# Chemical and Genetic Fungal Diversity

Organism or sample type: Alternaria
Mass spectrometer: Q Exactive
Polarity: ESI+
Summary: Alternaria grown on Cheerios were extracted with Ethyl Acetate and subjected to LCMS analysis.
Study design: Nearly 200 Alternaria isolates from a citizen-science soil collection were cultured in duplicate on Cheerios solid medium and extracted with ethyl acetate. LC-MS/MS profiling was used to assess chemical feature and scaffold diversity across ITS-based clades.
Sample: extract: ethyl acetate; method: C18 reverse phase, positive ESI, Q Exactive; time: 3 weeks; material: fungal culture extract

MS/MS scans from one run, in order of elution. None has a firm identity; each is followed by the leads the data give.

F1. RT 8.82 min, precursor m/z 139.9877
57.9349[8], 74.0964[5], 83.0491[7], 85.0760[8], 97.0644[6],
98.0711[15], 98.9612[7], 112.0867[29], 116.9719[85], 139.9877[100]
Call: Reads as inorganic or metal-containing ion. This scan alone may not settle the call. Estimated probability 0.78.

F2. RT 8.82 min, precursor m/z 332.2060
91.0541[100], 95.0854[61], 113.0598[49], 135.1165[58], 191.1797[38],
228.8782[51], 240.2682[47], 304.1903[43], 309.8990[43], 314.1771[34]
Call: Ion formula probably C16H30NO6+. This scan alone may not settle the call. Estimated probability 0.79.

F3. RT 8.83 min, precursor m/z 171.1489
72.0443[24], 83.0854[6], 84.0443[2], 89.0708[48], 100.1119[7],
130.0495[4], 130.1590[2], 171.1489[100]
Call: Fragments: 100.1119 C6H14N+, 89.0708 C3H9N2O+, 72.0443 C3H6NO+. Likely formula C9H18N2O ([M+H]+, ion C9H19N2O+). Estimated probability 0.89.
Candidates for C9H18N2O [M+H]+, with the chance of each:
- 3-Cyclohexyl-1,1-dimethylurea, CN(C)C(=O)NC1CCCCC1 (0.28)
- not listed (0.72)

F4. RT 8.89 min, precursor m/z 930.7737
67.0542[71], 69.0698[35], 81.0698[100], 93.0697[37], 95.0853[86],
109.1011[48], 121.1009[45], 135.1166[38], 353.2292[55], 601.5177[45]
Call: Main product ions: 601.5177 C39H69O4+, 121.1009 C9H13+, 109.1011 C8H13+, 95.0853 C7H11+, 81.0698 C6H9+, 67.0542 C5H7+. Likely formula C57H100O8 ([M+NH4]+, ion C57H104NO8+). Estimated probability 0.85.

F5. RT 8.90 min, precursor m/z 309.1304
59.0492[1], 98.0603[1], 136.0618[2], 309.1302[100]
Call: Peaks explained: 136.0618 C5H6N5+, 59.0492 C3H7O+. Ion formula probably C12H17N6O4+. Estimated probability 0.52.
Candidates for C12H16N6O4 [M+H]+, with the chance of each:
- NECA, CCNC(=O)C1OC(n2cnc3c(N)ncnc32)C(O)C1O (0.27)
- not listed (0.73)

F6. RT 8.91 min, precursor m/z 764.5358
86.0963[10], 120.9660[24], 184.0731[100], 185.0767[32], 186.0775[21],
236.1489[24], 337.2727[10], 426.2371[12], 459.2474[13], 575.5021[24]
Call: By mass alone: 86.0963 C5H12N+. No formula scored well. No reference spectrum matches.

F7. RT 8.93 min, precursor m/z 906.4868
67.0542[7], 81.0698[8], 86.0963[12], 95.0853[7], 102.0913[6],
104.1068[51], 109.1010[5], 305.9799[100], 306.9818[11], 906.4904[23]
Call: By mass alone: 109.1010 C8H13+, 104.1068 C5H14NO+, 102.0913 C5H12NO+, 95.0853 C7H11+, 86.0963 C5H12N+, 81.0698 C6H9+, 67.0542 C5H7+. Possible markers: 104.1068 (choline). No formula scored well. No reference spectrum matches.

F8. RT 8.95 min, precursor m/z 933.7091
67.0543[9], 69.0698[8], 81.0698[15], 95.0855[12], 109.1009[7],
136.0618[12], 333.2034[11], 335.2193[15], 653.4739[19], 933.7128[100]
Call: Fragment formulas: 335.2193 C18H32NaO4+, 333.2034 C18H30NaO4+, 95.0855 C7H11+, 81.0698 C6H9+, 69.0698 C5H9+, 67.0543 C5H7+. Ion formula probably C57H98NaO8+.

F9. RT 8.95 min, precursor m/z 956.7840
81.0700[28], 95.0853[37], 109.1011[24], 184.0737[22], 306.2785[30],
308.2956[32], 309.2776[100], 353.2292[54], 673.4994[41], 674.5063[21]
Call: By mass alone: 109.1011 C8H13+, 95.0853 C7H11+, 81.0700 C6H9+. No formula scored well. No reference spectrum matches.

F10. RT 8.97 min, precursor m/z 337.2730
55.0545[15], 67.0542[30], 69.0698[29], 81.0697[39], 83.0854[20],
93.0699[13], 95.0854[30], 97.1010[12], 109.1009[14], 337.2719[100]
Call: Probably MG 18:2, C21H38O4, as [M+H-H2O]+. Estimated probability 0.70.

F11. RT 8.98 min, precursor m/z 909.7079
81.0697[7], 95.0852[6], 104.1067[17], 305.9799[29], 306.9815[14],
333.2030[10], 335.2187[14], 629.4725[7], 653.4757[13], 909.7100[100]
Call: By mass alone: 104.1067 C5H14NO+, 95.0852 C7H11+, 81.0697 C6H9+. Possible markers: 104.1067 (choline). No formula scored well. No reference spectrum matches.

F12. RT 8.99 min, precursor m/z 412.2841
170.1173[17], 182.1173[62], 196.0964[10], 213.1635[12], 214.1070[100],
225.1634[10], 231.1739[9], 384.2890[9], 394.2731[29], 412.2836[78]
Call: Neutral losses: H2O to 394.2731. Peaks explained: 394.2731 C26H36NO2+, 213.1635 C16H21+, 182.1173 C10H16NO2+, 170.1173 C9H16NO2+. The ion is C26H38NO3+. Likely class: Prenol lipids. Estimated probability 0.99.

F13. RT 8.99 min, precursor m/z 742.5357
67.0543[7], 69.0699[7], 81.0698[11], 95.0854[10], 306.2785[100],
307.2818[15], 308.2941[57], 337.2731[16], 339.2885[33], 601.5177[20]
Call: Neutral losses: C2H8NO4P to 601.5177. Fragment formulas: 601.5177 C39H69O4+, 339.2885 C21H39O3+, 308.2941 C20H38NO+, 306.2785 C20H36NO+. Tentatively LNAPE 18:1/N-18:2, CCCCCC=CCC=CCCCCCCCC(=O)NCCOP(=O)(O)OCC(O)COC(=O)CCCCCCCC=CCCCCCCCC or a related isomer (C41H76NO8P, [M+H]+). Likely class: Glycerophospholipids. Estimated probability 0.56.
Candidates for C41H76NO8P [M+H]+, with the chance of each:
- LNAPE 18:1/N-18:2, CCCCCC=CCC=CCCCCCCCC(=O)NCCOP(=O)(O)OCC(O)COC(=O)CCCCCCCC=CCCCCCCCC (0.56)
- not listed (0.44)

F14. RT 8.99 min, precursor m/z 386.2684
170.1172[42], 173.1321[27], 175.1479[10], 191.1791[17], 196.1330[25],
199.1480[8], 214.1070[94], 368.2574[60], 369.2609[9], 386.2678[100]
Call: Neutral losses: H2O to 368.2574. Main product ions: 368.2574 C24H34NO2+, 196.1330 C11H18NO2+, 191.1791 C14H23+, 175.1479 C13H19+, 173.1321 C13H17+, 170.1172 C9H16NO2+. Likely formula C24H35NO3 ([M+H]+, ion C24H36NO3+). Estimated probability 0.92.

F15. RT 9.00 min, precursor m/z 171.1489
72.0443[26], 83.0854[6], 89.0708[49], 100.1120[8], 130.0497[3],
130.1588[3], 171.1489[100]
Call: Tentatively 3-Cyclohexyl-1,1-dimethylurea, CN(C)C(=O)NC1CCCCC1 (C9H18N2O, [M+H]+). Estimated probability 0.52.
Candidates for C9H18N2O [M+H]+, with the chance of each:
- 3-Cyclohexyl-1,1-dimethylurea, CN(C)C(=O)NC1CCCCC1 (0.52)
- not listed (0.48)

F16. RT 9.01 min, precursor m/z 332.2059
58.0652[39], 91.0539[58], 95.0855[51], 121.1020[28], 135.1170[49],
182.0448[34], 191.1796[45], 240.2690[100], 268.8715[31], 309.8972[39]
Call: Ion formula probably C16H30NO6+. This scan alone may not settle the call. Estimated probability 0.78.

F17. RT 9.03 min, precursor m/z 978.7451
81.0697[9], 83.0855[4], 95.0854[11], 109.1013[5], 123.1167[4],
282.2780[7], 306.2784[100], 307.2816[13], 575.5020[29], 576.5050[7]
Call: By mass alone: 95.0854 C7H11+, 81.0697 C6H9+. No formula scored well. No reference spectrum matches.

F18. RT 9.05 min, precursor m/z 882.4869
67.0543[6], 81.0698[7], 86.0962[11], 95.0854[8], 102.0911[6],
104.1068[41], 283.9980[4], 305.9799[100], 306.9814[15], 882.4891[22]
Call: By mass alone: 104.1068 C5H14NO+, 102.0911 C5H12NO+, 95.0854 C7H11+, 86.0962 C5H12N+, 81.0698 C6H9+, 67.0543 C5H7+. Possible markers: 104.1068 (choline). No formula scored well. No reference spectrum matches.

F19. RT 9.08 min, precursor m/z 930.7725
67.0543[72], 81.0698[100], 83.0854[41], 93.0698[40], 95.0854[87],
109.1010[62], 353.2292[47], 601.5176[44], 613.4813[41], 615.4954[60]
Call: Likely formula C57H100O8 ([M+NH4]+, ion C57H104NO8+). Estimated probability 0.85.

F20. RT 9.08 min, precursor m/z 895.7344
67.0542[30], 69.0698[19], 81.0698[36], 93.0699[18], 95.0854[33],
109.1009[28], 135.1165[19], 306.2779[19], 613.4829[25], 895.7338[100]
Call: Fragment formulas: 95.0854 C7H11+, 81.0698 C6H9+, 67.0542 C5H7+. Ion formula probably C55H100NaO7+.

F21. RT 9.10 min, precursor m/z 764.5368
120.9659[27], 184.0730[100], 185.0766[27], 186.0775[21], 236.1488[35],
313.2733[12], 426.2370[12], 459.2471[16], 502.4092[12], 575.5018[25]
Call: No formula scored well. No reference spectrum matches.

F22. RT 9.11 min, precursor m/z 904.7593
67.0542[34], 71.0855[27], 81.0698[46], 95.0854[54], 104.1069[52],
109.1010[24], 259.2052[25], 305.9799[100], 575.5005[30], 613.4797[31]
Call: Peaks explained: 95.0854 C7H11+, 81.0698 C6H9+. The ion is C55H102NO8+. Estimated probability 0.96.

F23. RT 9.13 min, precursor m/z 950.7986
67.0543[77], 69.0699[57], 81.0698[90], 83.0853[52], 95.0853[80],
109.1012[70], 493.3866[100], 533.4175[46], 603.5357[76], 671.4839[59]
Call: Main product ions: 493.3866 C30H53O5+, 95.0853 C7H11+, 81.0698 C6H9+, 67.0543 C5H7+. Ion formula probably C57H108NO9+. Estimated probability 0.55.

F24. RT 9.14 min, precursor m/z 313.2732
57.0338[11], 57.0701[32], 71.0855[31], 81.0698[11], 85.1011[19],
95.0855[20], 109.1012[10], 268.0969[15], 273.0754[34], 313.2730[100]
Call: Fragment formulas: 95.0855 C7H11+, 85.1011 C6H13+, 81.0698 C6H9+, 71.0855 C5H11+, 57.0701 C4H9+, 57.0338 C3H5O+. The ion is C19H37O3+. Estimated probability 1.00.

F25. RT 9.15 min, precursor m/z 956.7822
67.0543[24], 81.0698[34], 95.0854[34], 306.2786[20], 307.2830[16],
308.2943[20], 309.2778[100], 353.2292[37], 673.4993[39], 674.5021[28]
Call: By mass alone: 95.0854 C7H11+, 81.0698 C6H9+, 67.0543 C5H7+. No formula scored well. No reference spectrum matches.

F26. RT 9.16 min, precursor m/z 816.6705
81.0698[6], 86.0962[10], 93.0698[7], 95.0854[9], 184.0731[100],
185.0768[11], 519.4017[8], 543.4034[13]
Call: By mass alone: 95.0854 C7H11+, 93.0698 C7H9+, 86.0962 C5H12N+, 81.0698 C6H9+. No formula scored well. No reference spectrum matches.

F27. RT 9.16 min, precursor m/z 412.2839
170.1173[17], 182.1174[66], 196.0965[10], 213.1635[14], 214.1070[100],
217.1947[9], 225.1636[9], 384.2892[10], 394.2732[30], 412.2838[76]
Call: Neutral losses: H2O to 394.2732. Peaks explained: 394.2732 C26H36NO2+, 182.1174 C10H16NO2+. The ion is C26H38NO3+. Likely class: Prenol lipids. Estimated probability 0.99.

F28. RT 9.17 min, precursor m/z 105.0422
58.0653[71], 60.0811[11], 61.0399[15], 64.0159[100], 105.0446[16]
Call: No formula scored well. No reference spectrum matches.

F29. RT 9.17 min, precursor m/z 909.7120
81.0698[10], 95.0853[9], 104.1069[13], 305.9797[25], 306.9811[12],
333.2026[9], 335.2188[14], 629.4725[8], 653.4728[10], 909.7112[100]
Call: By mass alone: 104.1069 C5H14NO+, 95.0853 C7H11+, 81.0698 C6H9+. Possible markers: 104.1069 (choline). No formula scored well. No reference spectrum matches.

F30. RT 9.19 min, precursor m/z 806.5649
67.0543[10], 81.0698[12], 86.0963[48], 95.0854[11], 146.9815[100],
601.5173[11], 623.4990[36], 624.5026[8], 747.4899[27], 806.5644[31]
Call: Neutral losses: C3H9N to 747.4899. Main product ions: 747.4899 C41H73NaO8P+, 146.9815 C2H5NaO4P+, 86.0963 C5H12N+, 81.0698 C6H9+. Likely formula C44H82NO8P ([M+Na]+, ion C44H82NNaO8P+). Likely class: Glycerophospholipids. Estimated probability 0.84.

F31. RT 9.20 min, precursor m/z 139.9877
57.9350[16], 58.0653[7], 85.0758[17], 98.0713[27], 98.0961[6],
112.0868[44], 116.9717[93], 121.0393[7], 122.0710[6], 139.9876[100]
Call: Reads as inorganic or metal-containing ion. This scan alone may not settle the call. Estimated probability 0.78.

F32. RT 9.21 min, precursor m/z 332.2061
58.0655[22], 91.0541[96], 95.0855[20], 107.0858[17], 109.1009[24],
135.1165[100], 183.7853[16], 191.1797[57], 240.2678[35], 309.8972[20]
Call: Ion formula probably C16H30NO6+. This scan alone may not settle the call. Estimated probability 0.78.

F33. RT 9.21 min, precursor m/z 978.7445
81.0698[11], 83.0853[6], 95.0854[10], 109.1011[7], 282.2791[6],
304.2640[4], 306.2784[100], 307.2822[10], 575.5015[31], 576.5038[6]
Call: By mass alone: 109.1011 C8H13+, 95.0854 C7H11+, 83.0853 C6H11+, 81.0698 C6H9+. No formula scored well. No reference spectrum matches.

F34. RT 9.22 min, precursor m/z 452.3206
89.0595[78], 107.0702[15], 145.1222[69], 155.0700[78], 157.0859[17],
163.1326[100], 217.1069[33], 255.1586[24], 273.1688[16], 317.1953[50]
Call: Fragment formulas: 163.1326 C8H19O3+, 155.0700 C8H11O3+, 145.1222 C8H17O2+, 89.0595 C4H9O2+. Tentatively Bis[2-(2-butoxyethoxy)ethyl] hexandioate, CCCCOCCOCCOC(=O)CCCCC(=O)OCCOCCOCCCC (C22H42O8, [M+NH4]+). Estimated probability 0.70.
Candidates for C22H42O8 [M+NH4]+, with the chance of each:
- Bis[2-(2-butoxyethoxy)ethyl] hexandioate, CCCCOCCOCCOC(=O)CCCCC(=O)OCCOCCOCCCC (0.70)
- bis[2-(2-butoxyethoxy)ethyl] 2-propylpropanedioate, CCCCOCCOCCOC(=O)C(CCC)C(=O)OCCOCCOCCCC (0.03)
- not listed (0.27)
